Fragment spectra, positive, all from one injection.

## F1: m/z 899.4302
210.0875   30; 433.2197   108; 520.2445   152; 642.3139   20; 761.3876   60;
853.4254   25; 863.4098   178 C46H55N8O9+; 881.4208   999 C46H57N8O10+; 899.4313   824 C46H59N8O11+ precursor
Assignment: Tentative composition C46H59N8O11+. Retention time: 249 s.

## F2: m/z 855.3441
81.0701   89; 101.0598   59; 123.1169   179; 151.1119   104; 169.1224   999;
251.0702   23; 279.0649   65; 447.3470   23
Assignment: Small ions: 169.1224 C10H17O2+, 151.1119 C10H15O+, 123.1169 C9H15+, 101.0598 C5H9O2+, 81.0701 C6H9+. No formula scored well. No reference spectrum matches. Retention time: 297 s.

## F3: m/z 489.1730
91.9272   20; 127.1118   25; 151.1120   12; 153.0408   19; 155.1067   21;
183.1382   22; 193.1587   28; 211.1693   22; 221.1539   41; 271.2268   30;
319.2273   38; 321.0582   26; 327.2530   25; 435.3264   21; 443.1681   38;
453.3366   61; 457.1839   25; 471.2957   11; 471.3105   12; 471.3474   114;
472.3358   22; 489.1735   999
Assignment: Tentative composition C23H30NaO10+. This scan alone may not settle the call. Retention time: 264 s.

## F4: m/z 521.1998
353.0849   15; 489.1735   619 C23H30NaO10+; 503.3373   14; 521.2000   999 C24H34NaO11+ precursor
Assignment: Tentative composition C24H34NaO11+. Retention time: 265 s.

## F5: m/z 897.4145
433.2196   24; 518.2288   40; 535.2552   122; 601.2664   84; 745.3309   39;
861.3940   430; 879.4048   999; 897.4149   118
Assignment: Losses from the precursor: H2O to 879.4048, 2 H2O to 861.3940. No formula scored well. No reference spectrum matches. Retention time: 261 s.

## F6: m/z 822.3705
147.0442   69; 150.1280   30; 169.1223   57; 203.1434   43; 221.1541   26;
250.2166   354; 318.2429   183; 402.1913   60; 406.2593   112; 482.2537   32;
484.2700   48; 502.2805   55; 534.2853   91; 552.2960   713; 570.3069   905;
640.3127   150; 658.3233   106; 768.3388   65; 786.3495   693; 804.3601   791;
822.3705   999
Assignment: Losses from the precursor: H2O to 804.3601, 2 H2O to 786.3495. No formula scored well. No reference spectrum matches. Retention time: 299 s.

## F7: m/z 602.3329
81.0701   8; 107.0856   11; 131.0856   19 C10H11+; 147.0441   51 C9H7O2+; 169.1224   11;
189.1638   12; 199.1482   46 C15H19+; 217.1590   29 C15H21O+; 235.0604   14; 235.1694   182 C15H23O2+;
253.0707   17 C12H13O6+; 253.1798   83 C15H25O3+; 322.2739   13; 332.2583   9; 350.2693   92 C21H36NO3+;
402.1913   24 C22H28NO6+; 438.2851   22 C24H40NO6+; 447.3472   9; 584.3224   393 C33H46NO8+; 602.3331   999 C33H48NO9+ precursor
Assignment: Tentative composition C33H48NO9+. Retention time: 301 s.

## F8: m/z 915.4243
210.0875   40 C9H12N3O3+; 431.2039   22; 449.2147   62; 520.2446   109; 624.3035   20;
777.3822   84; 861.3926   30; 879.4042   244 C46H55N8O10+; 897.4141   999 C46H57N8O11+; 915.4226   815 C46H59N8O12+ precursor
Assignment: Likely formula C46H58N8O12 ([M+H]+, ion C46H59N8O12+). Retention time: 238 s.
Ranked candidates for C46H58N8O12 [M+H]+: CC(C=Cc1ccccc1)=CC=CC(C)C(O)C(O)C1NC(=O)CC(O)CNC(=O)CNC(=O)C(Cc2c[nH]c3ccccc23)NC(=O)CN(C)C(=O)CC2(O)NC(=O)CC2NC(=O)C1O 15% | none of these 85%

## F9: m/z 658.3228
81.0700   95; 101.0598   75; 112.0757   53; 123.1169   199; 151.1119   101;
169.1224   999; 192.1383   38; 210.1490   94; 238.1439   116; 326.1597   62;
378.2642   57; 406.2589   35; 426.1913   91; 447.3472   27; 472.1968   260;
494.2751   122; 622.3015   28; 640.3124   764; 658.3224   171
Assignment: Losses from the precursor: H2O to 640.3124. Candidate ion formulas, none certain: C35H48NO11+ (98% of fragment height). Assuming C35H48NO11+: assigned ions: 640.3124 C35H46NO10+, 494.2751 C26H40NO8+, 472.1968 C25H30NO8+, 426.1913 C24H28NO6+, 378.2642 C22H36NO4+, 326.1597 C16H24NO6+, 238.1439 C13H20NO3+, 210.1490 C12H20NO2+, 169.1224 C10H17O2+, 151.1119 C10H15O+, 123.1169 C9H15+, 112.0757 C6H10NO+, 101.0598 C5H9O2+, 81.0700 C6H9+. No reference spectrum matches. Retention time: 303 s.

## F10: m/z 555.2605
146.0600   29; 151.1118   78 C10H15O+; 240.0769   115 C13H10N3O2+; 242.0926   102 C13H12N3O2+; 254.0924   88 C14H12N3O2+;
266.1538   25; 270.0872   30; 278.1536   35; 280.1693   30; 296.1640   390 C19H22NO2+;
298.1796   367 C19H24NO2+; 368.1267   41; 369.1350   139 C22H17N4O2+; 387.1455   230 C22H19N4O3+; 392.1972   28;
399.1453   74 C23H19N4O3+; 420.1923   31; 421.1654   21; 519.2393   197 C32H31N4O3+; 537.2499   999 C32H33N4O4+;
555.2592   490 C32H35N4O5+ precursor
Assignment: Likely formula C32H34N4O5 ([M+H]+, ion C32H35N4O5+). Retention time: 257 s.

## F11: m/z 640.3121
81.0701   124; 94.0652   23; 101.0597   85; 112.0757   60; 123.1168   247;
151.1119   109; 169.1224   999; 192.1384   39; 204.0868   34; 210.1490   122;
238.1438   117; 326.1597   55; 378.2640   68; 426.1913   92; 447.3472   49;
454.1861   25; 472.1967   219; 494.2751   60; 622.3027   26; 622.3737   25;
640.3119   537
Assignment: Candidate ion formulas, none certain: C35H46NO10+ (94% of fragment height). Assuming C35H46NO10+: main product ions: 494.2751 C26H40NO8+, 472.1967 C25H30NO8+, 426.1913 C24H28NO6+, 378.2640 C22H36NO4+, 326.1597 C16H24NO6+, 238.1438 C13H20NO3+, 210.1490 C12H20NO2+, 169.1224 C10H17O2+, 151.1119 C10H15O+, 123.1168 C9H15+, 112.0757 C6H10NO+, 101.0597 C5H9O2+, 81.0701 C6H9+. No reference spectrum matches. Retention time: 304 s.

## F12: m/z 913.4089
210.0876   52 C9H12N3O3+; 324.1594   31; 416.1932   46; 462.2025   54; 516.2131   22;
533.2397   273; 599.2509   35; 620.2736   21; 719.3186   29; 739.3458   21;
743.3149   23; 775.3694   39; 859.3781   351 C46H51N8O9+; 877.3890   999 C46H53N8O10+; 895.3991   637 C46H55N8O11+;
895.4354   49; 913.4096   631 C46H57N8O12+ precursor
Assignment: Likely formula C46H56N8O12 ([M+H]+, ion C46H57N8O12+). This scan alone may not settle the call. Retention time: 264 s.

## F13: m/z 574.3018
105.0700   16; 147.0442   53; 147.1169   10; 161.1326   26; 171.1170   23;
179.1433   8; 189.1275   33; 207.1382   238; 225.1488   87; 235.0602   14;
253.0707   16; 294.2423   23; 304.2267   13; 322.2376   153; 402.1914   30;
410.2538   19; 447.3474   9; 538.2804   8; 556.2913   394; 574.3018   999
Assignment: Losses from the precursor: H2O to 556.2913. Candidate ion formulas, none certain: C31H44NO9+ (98% of fragment height). Assuming C31H44NO9+: fragments: 556.2913 C31H42NO8+, 410.2538 C22H36NO6+, 402.1914 C22H28NO6+, 322.2376 C19H32NO3+, 294.2423 C18H32NO2+, 253.0707 C12H13O6+, 225.1488 C13H21O3+, 207.1382 C13H19O2+, 189.1275 C13H17O+, 171.1170 C13H15+, 161.1326 C12H17+, 147.0442 C9H7O2+, 105.0700 C8H9+. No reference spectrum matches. Retention time: 282 s.

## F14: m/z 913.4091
210.0875   30 C9H12N3O3+; 534.2235   16; 656.2927   24; 775.3668   55; 877.3888   101 C46H53N8O10+;
885.4158   19; 895.3995   598 C46H55N8O11+; 913.4103   999 C46H57N8O12+ precursor
Assignment: Likely formula C46H56N8O12 ([M+H]+, ion C46H57N8O12+). This scan alone may not settle the call. Retention time: 233 s.

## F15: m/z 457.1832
261.1266   7; 275.0524   11 C12H12NaO6+; 285.1098   7 C15H18NaO4+; 293.1360   8 C14H22NaO5+; 327.2099   12;
359.0742   27 C16H16NaO8+; 439.2487   5; 439.2634   9; 439.2848   6; 457.1836   999 C23H30NaO8+ precursor
Assignment: Tentative composition C23H30NaO8+. Retention time: 250 s.

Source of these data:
Source: Methylobacter tundripaludum
MS platform: Q-Exactive
Preparation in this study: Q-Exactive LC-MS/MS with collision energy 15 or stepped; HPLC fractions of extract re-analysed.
Method: collision energy 15
Project: Methylobacter Natural Product Discovery
